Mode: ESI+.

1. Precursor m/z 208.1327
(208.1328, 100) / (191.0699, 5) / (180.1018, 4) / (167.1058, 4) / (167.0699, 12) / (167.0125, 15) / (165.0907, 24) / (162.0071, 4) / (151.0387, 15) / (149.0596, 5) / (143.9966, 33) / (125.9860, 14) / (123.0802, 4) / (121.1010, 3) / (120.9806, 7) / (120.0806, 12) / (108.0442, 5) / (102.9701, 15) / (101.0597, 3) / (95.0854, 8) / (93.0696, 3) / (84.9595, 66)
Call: Best ion formula, uncertain: C12H18NO2+. Some main peaks are unassigned, so the spectrum may be mixed. Retention 6.8 min.

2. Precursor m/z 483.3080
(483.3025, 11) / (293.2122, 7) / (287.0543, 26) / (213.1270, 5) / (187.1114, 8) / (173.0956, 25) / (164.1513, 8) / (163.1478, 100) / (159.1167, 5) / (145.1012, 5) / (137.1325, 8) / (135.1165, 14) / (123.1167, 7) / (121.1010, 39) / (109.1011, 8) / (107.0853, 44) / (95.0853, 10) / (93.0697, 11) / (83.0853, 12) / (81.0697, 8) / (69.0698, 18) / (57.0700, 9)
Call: Best ion formula, uncertain: C30H43O5+. This scan alone may not settle the call. Confidence 0.72. Retention 6.1 min.
Annotated peaks: 57.0700 = C4H9+; 69.0698 = C5H9+; 81.0697 = C6H9+; 83.0853 = C6H11+; 93.0697 = C7H9+; 95.0853 = C7H11+; 107.0853 = C8H11+; 109.1011 = C8H13+; 121.1010 = C9H13+; 123.1167 = C9H15+; 135.1165 = C10H15+; 137.1325 = C10H17+; 145.1012 = C11H13+; 159.1167 = C12H15+; 163.1478 = C12H19+; 173.0956 = C12H13O+; 187.1114 = C13H15O+; 213.1270 = C15H17O+

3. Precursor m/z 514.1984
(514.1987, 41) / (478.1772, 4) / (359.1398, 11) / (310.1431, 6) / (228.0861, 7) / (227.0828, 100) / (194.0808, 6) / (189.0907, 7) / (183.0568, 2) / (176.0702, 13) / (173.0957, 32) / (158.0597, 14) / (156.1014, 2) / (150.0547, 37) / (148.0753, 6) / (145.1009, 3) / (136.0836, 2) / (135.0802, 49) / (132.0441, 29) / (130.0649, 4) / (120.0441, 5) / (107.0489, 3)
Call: By mass alone: 135.0802 C9H11O+. Ranked ion formulas (unconfirmed): C27H33NO7P+ 0.16. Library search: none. Retention 6.3 min.

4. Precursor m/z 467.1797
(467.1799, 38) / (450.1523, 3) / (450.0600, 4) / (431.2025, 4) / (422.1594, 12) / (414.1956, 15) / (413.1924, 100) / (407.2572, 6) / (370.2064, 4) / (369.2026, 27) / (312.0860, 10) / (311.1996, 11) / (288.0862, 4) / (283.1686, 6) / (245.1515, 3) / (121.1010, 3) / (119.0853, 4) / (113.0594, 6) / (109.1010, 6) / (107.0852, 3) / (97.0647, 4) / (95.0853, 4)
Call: Precursor loses CH3NO to 422.1594, H3PO4 to 369.2026. By mass alone: 113.0594 C6H9O2+, 109.1010 C8H13+. No formula scored well. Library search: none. Retention 5.9 min.

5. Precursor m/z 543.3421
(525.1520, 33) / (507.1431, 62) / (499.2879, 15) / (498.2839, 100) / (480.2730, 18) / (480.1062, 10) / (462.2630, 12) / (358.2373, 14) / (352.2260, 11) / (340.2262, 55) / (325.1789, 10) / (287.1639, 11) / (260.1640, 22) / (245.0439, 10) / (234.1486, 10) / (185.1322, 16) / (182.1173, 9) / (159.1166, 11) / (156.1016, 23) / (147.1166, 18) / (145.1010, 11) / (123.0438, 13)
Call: Precursor loses C2H7N to 498.2839. By mass alone: 159.1166 C12H15+, 156.1016 C8H14NO2+, 147.1166 C11H15+, 145.1010 C11H13+, 123.0438 C7H7O2+. No formula scored well. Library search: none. Retention 6.0 min.

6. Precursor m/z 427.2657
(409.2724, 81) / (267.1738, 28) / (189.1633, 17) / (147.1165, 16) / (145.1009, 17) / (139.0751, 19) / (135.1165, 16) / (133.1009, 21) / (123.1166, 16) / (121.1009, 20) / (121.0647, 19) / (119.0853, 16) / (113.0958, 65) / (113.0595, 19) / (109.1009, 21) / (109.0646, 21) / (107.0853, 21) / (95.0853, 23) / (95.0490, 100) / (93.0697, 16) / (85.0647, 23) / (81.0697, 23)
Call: By mass alone: 147.1165 C11H15+, 145.1009 C11H13+, 139.0751 C8H11O2+, 135.1165 C10H15+, 133.1009 C10H13+, 123.1166 C9H15+, 121.1009 C9H13+, 121.0647 C8H9O+, 119.0853 C9H11+, 113.0958 C7H13O+, 113.0595 C6H9O2+, 109.1009 C8H13+, 109.0646 C7H9O+, 107.0853 C8H11+, 95.0853 C7H11+, 95.0490 C6H7O+, 93.0697 C7H9+, 85.0647 C5H9O+, 81.0697 C6H9+. No formula scored well. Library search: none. Retention 5.6 min.

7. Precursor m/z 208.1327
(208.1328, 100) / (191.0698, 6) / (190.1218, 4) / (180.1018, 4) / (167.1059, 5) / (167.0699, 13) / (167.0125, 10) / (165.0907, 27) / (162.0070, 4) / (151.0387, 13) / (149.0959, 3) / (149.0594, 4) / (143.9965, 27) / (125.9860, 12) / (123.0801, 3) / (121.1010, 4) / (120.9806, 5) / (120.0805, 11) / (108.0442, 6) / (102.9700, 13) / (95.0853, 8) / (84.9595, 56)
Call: Composition C12H18NO2+; not identified further. Another ion of the same compound would help confirm this. Some main peaks are unassigned, so the spectrum may be mixed. Retention 6.0 min.

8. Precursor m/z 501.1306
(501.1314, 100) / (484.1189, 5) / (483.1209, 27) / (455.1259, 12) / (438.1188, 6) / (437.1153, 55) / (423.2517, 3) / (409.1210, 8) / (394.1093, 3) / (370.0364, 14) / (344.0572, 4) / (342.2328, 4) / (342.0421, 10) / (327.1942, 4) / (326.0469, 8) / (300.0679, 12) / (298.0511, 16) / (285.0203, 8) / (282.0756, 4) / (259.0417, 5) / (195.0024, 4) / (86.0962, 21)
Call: Precursor loses H2O to 483.1209, CH2O2 to 455.1259, CH2O2 + H2O to 437.1153, C8H13NO5 to 298.0511. By mass alone: 86.0962 C5H12N+. Possible markers: 86.0962 (leucine or isoleucine immonium). No formula scored well. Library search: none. Retention 5.9 min.

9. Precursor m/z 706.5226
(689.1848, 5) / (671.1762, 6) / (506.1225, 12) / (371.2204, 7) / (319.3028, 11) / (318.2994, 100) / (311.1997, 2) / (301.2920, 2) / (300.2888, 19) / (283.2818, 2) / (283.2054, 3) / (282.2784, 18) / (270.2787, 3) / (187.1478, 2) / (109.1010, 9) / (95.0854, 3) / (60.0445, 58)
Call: Ranked ion formulas (unconfirmed): C41H72NO8+ 0.57. The first would be C41H71NO8 as [M+H]+. Assuming C41H72NO8+: fragments: 371.2204 C23H31O4+, 318.2994 C18H40NO3+, 300.2888 C18H38NO2+, 282.2784 C18H36NO+, 109.1010 C8H13+, 60.0445 C2H6NO+. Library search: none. Retention 5.9 min.

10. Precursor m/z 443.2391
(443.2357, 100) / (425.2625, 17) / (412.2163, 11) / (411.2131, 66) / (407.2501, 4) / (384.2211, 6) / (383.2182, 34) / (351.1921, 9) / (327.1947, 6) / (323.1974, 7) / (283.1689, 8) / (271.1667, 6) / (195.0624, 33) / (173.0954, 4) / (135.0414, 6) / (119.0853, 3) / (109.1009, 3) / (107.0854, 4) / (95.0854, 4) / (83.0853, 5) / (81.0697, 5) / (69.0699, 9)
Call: Precursor loses CH4O to 411.2131, C2H4O2 to 383.2182. By mass alone: 119.0853 C9H11+, 109.1009 C8H13+, 107.0854 C8H11+, 95.0854 C7H11+, 83.0853 C6H11+, 81.0697 C6H9+, 69.0699 C5H9+. Ranked ion formulas (unconfirmed): C24H36NaO6+ 0.18. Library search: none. Retention 6.6 min.

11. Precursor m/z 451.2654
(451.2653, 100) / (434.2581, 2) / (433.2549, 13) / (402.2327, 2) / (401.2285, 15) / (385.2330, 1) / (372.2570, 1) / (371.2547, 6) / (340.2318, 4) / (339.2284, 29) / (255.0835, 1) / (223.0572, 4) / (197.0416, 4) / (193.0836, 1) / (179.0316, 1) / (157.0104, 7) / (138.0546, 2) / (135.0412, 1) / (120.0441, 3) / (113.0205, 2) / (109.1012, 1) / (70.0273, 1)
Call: Ion C23H40NaO7+, likely [M+Na]+ of C23H40O7; structure open. Confidence 0.84. Retention 5.9 min.
Annotated peaks: 113.0205 = C3H6NaO3+; 135.0412 = C6H8NaO2+; 157.0104 = C4H6NaO5+; 193.0836 = C9H14NaO3+; 197.0416 = C7H10NaO5+; 223.0572 = C9H12NaO5+; 371.2547 = C22H36NaO3+ (loss of CH4O4); 433.2549 = C23H38NaO6+ (loss of H2O); 451.2653 = C23H40NaO7+ precursor

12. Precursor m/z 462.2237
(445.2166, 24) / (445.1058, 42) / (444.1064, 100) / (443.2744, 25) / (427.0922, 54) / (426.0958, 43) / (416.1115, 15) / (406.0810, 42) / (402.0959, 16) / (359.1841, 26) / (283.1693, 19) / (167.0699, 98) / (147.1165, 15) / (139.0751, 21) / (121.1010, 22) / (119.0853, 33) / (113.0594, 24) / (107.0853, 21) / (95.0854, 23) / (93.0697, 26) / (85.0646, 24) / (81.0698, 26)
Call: Best ion formula, uncertain: C26H33NNaO5+. Another ion of the same compound would help confirm this. Confidence 0.55. Retention 5.9 min.
Annotated peaks: 81.0698 = C6H9+; 85.0646 = C5H9O+; 93.0697 = C7H9+; 95.0854 = C7H11+; 107.0853 = C8H11+; 113.0594 = C6H9O2+; 119.0853 = C9H11+; 121.1010 = C9H13+; 139.0751 = C8H11O2+; 147.1165 = C11H15+; 167.0699 = C9H11O3+; 283.1693 = C19H23O2+; 359.1841 = C21H27O5+

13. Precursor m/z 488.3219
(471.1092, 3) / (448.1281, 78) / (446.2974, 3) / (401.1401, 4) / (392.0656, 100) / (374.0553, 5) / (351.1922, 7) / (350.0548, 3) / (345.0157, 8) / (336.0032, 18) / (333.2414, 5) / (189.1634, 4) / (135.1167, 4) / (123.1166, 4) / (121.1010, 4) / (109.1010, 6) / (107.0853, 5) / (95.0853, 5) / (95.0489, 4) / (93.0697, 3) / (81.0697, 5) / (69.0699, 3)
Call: Best ion formula, uncertain: C25H46NO8+. This scan alone may not settle the call. Some main peaks are unassigned, so the spectrum may be mixed. Retention 6.1 min.

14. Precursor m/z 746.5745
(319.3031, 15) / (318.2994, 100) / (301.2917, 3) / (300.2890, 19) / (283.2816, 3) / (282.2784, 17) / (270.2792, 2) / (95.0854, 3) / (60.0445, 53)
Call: By mass alone: 60.0445 C2H6NO+. Ranked ion formulas (unconfirmed): C41H80NO10+ 0.47. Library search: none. Retention 5.9 min.

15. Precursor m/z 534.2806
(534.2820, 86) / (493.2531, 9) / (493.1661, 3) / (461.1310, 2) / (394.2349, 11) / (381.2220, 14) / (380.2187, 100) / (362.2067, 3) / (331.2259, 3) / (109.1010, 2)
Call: Best ion formula, uncertain: C30H41NNaO6+. Confidence 0.64. Retention 6.3 min.
Annotated peaks: 380.2187 = C22H31NNaO3+; 394.2349 = C23H33NNaO3+; 534.2820 = C30H41NNaO6+ precursor

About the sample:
Organism: Alternaria
Mass spectrometer: Q Exactive
Preparation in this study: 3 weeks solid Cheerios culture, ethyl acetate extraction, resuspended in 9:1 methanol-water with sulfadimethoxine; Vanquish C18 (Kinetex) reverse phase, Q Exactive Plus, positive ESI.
Run details: method: C18 reverse phase, positive ESI, Q Exactive; extract: ethyl acetate; time: 3 weeks; material: fungal culture extract
Title: Chemical and Genetic Fungal Diversity
Tags: LCMS, ALTERNARIA
